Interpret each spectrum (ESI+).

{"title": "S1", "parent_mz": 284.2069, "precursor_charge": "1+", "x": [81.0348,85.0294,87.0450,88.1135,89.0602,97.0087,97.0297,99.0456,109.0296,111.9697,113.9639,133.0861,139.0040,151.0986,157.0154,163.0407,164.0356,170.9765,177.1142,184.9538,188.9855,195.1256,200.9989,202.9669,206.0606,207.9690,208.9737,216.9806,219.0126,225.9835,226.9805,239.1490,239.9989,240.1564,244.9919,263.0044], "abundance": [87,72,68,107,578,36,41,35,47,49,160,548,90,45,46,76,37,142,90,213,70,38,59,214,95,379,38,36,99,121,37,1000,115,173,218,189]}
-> Ion C12H30NO6+, likely [M+NH4]+ of C12H26O6; structure open. Likely class: Organooxygen compounds. This scan alone may not settle the call. Confidence 0.86. It comes off at 0.6 min.
Peak assignments: m/z 239.1490 C10H23O6+; m/z 133.0861 C6H13O3+; m/z 109.0296 C6H5O2+; m/z 89.0602 C4H9O2+; m/z 87.0450 C4H7O2+; m/z 85.0294 C4H5O2+
Ranked candidates for C12H26O6 [M+NH4]+: 3,6,9,12,15-Pentaoxaheptadecan-1-ol, CCOCCOCCOCCOCCOCCO, p=0.49; none of these, p=0.51

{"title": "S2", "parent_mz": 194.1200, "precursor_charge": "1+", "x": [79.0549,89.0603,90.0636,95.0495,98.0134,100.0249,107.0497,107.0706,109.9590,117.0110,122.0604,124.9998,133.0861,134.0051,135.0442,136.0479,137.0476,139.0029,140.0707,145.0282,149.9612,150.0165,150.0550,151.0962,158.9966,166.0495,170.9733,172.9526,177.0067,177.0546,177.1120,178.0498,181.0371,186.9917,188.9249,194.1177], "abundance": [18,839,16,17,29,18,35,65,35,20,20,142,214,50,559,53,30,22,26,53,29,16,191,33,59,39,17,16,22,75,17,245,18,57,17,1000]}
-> Ion C11H16NO2+, likely [M+H]+ of C11H15NO2; structure open. Confidence 0.85. It comes off at 0.6 min.
Peak assignments: m/z 194.1177 precursor; m/z 150.0550 C8H8NO2+; m/z 135.0442 C8H7O2+; m/z 107.0497 C7H7O+

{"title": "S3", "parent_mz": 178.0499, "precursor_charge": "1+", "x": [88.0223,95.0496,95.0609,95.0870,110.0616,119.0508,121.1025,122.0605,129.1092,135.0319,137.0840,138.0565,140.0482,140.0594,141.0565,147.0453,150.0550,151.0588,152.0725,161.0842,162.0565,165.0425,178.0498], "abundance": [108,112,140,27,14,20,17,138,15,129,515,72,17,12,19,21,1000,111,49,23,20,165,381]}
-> Best ion formula, uncertain: C9H8NO3+. Confidence 0.89. It comes off at 0.4 min.
Peak assignments: m/z 178.0498 precursor; m/z 165.0425 C8H7NO3+•; m/z 150.0550 C8H8NO2+; m/z 135.0319 C7H5NO2+•; m/z 122.0605 C7H8NO+; m/z 95.0496 C6H7O+
Ranked candidates: 5-Methoxyisatin, COc1ccc2c(c1)C(=O)C(=O)N2 as [M+H]+, p=0.09; 2-Hydroxy-7-methoxy-2H-1,4-benzoxazin-3(4H)-one, COc1ccc2c(c1)OC(O)C(=O)N2 as [M+H-H2O]+, p=0.09; none of these, p=0.82

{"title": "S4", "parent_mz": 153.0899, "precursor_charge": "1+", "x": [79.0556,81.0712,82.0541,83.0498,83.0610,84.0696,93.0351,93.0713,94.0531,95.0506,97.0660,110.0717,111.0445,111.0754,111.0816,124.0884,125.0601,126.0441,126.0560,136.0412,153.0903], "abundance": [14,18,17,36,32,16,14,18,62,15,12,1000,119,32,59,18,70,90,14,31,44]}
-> Reads as inorganic or metal-containing ion. This scan alone may not settle the call. Confidence 0.78. It comes off at 0.5 min.

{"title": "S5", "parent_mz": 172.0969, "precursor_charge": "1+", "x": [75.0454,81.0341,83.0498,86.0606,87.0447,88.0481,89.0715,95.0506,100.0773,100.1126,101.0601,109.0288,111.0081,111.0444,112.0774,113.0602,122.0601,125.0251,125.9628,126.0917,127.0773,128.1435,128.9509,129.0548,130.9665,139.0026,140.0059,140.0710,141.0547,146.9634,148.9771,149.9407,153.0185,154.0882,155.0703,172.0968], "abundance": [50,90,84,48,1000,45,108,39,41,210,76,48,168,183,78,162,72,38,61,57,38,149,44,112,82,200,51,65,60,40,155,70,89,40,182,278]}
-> Composition C8H14NO3+; not identified further. This scan alone may not settle the call. Confidence 0.97. It comes off at 0.6 min.
Peak assignments: m/z 172.0968 precursor; m/z 155.0703 C8H11O3+; m/z 141.0547 C7H9O3+; m/z 140.0710 C7H10NO2+; m/z 129.0548 C6H9O3+; m/z 126.0917 C7H12NO+; m/z 122.0601 C7H8NO+; m/z 113.0602 C6H9O2+; m/z 111.0444 C6H7O2+; m/z 109.0288 C6H5O2+; m/z 101.0601 C5H9O2+; m/z 100.1126 C6H14N+; m/z 87.0447 C4H7O2+; m/z 86.0606 C4H8NO+; m/z 83.0498 C5H7O+; m/z 81.0341 C5H5O+

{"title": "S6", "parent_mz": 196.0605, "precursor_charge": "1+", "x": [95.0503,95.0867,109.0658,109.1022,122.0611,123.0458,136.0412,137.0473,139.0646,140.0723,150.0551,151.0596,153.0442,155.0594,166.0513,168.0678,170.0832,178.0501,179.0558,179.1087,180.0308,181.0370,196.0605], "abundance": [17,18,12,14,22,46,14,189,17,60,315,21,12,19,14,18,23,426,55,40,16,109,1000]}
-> Ion C9H10NO4+, likely [M+H]+ of C9H9NO4; structure open. This scan alone may not settle the call. Confidence 0.86. It comes off at 0.5 min.
Peak assignments: m/z 196.0605 precursor; m/z 181.0370 C8H7NO4+•; m/z 178.0501 C9H8NO3+; m/z 150.0551 C8H8NO2+; m/z 137.0473 C7H7NO2+•; m/z 122.0611 C7H8NO+
Ranked candidates for C9H9NO4 [M+H]+: 2-Hydroxy-7-methoxy-2H-1,4-benzoxazin-3(4H)-one, COc1ccc2c(c1)OC(O)C(=O)N2, p=0.34; none of these, p=0.66

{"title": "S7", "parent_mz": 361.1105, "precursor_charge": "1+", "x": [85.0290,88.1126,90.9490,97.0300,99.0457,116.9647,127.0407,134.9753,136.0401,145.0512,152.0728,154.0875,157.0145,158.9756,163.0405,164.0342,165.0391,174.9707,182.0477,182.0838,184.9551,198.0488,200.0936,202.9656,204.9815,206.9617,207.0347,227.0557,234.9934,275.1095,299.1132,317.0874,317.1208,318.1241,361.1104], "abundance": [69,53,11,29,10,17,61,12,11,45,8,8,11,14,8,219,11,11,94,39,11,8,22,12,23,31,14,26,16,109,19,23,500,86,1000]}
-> Ion C13H22NaO10+, likely [M+Na]+ of C13H22O10; structure open. Confidence 0.79. It comes off at 0.6 min.
Peak assignments: m/z 361.1104 precursor; m/z 317.1208 C12H22NaO8+; m/z 275.1095 C10H20NaO7+; m/z 227.0557 C10H11O6+; m/z 85.0290 C4H5O2+
Ranked candidates for C13H22O10 [M+Na]+: CC(O)C(C)OC1OC(COC(=O)CC(=O)O)C(O)C(O)C1O (in silico), p=0.14; none of these, p=0.86

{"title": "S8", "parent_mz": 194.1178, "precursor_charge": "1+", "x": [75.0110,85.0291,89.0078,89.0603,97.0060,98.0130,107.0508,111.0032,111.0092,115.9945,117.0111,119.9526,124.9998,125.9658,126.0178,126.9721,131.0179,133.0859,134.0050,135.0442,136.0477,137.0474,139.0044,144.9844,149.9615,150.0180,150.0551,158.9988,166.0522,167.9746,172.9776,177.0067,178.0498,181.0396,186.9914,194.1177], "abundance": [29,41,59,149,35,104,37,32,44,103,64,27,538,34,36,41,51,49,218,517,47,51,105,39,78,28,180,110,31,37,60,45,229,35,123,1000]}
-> Best ion formula, uncertain: C11H16NO2+. It comes off at 0.5 min.

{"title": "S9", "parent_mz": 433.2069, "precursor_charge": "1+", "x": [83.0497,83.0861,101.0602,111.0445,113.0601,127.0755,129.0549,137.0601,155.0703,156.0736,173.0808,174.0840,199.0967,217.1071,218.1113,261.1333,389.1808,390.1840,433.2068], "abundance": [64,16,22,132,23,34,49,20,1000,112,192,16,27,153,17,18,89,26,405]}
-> Tentatively 1,4,7,14,17,20-hexaoxacyclohexacosane-8,13,21,26-tetrone, O=C1CCCCC(=O)OCCOCCOC(=O)CCCCC(=O)OCCOCCO1 (C20H32O10, [M+H]+). Likely class: Carboxylic acids and derivatives. Confidence 0.67. It comes off at 0.5 min.
Peak assignments: m/z 433.2068 precursor; m/z 389.1808 C18H29O9+; m/z 217.1071 C10H17O5+; m/z 173.0808 C8H13O4+; m/z 155.0703 C8H11O3+; m/z 129.0549 C6H9O3+; m/z 111.0445 C6H7O2+; m/z 83.0497 C5H7O+
Ranked candidates for C20H32O10 [M+H]+: 1,4,7,14,17,20-hexaoxacyclohexacosane-8,13,21,26-tetrone, O=C1CCCCC(=O)OCCOCCOC(=O)CCCCC(=O)OCCOCCO1, p=0.67; none of these, p=0.33

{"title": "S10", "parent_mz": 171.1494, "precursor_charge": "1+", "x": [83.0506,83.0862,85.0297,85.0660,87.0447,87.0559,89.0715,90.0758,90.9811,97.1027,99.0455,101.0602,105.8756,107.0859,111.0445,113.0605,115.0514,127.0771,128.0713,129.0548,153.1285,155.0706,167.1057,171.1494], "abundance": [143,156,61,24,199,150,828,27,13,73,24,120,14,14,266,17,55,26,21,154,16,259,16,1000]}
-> Best ion formula, uncertain: C9H19N2O+. It comes off at 0.5 min.

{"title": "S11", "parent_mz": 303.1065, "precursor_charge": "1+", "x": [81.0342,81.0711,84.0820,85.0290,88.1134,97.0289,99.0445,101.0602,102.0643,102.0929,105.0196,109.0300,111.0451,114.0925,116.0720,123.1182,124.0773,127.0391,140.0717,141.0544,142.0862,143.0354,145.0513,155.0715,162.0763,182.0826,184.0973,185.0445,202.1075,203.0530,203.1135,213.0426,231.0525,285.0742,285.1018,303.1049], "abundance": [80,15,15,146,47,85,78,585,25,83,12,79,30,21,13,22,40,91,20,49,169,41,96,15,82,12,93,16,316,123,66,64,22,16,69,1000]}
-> Small ions: 111.0451 C6H7O2+, 101.0602 C5H9O2+, 99.0445 C5H7O2+, 97.0289 C5H5O2+, 85.0290 C4H5O2+, 81.0342 C5H5O+. It comes off at 0.6 min.

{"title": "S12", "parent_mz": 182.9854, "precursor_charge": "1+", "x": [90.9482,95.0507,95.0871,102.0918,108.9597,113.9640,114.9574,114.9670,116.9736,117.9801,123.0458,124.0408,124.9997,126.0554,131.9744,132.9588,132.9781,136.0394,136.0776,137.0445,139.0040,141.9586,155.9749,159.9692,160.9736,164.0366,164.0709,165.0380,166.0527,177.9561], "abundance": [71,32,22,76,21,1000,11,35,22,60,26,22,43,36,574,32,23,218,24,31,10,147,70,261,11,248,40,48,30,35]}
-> Reads as inorganic or metal-containing ion. Confidence 0.80. It comes off at 0.6 min.

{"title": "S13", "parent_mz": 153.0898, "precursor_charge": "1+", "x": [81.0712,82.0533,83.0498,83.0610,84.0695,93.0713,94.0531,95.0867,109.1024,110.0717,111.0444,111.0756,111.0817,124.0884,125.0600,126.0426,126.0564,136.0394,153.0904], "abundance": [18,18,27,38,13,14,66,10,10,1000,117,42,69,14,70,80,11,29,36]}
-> Ion C9H13O2+, likely [M+H]+ of C9H12O2; structure open. It comes off at 0.4 min.

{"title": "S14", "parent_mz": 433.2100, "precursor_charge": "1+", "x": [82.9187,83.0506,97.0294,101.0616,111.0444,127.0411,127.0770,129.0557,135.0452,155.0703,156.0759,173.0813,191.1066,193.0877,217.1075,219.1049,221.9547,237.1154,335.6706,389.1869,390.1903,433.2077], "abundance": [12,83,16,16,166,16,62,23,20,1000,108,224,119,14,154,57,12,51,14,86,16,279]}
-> Tentatively 1,4,7,14,17,20-hexaoxacyclohexacosane-8,13,21,26-tetrone, O=C1CCCCC(=O)OCCOCCOC(=O)CCCCC(=O)OCCOCCO1 (C20H32O10, [M+H]+). Likely class: Carboxylic acids and derivatives. Confidence 0.65. It comes off at 0.6 min.
Peak assignments: m/z 433.2077 precursor; m/z 217.1075 C10H17O5+; m/z 191.1066 C12H15O2+; m/z 173.0813 C8H13O4+; m/z 155.0703 C8H11O3+; m/z 111.0444 C6H7O2+
Ranked candidates for C20H32O10 [M+H]+: 1,4,7,14,17,20-hexaoxacyclohexacosane-8,13,21,26-tetrone, O=C1CCCCC(=O)OCCOCCOC(=O)CCCCC(=O)OCCOCCO1, p=0.65; none of these, p=0.35

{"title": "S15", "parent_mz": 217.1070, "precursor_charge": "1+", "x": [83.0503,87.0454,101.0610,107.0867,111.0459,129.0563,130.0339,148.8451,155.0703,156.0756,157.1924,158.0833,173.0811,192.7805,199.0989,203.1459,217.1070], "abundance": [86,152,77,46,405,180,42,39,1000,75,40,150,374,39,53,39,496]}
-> Best ion formula, uncertain: C9H14N4NaO+. This scan alone may not settle the call. It comes off at 0.4 min.

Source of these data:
Sample origin: Zea mays
Acquired on: Q-Exactive
Health: infected
Method: Q-Exactive LC-MS/MS
Dataset: 3D-Maize I
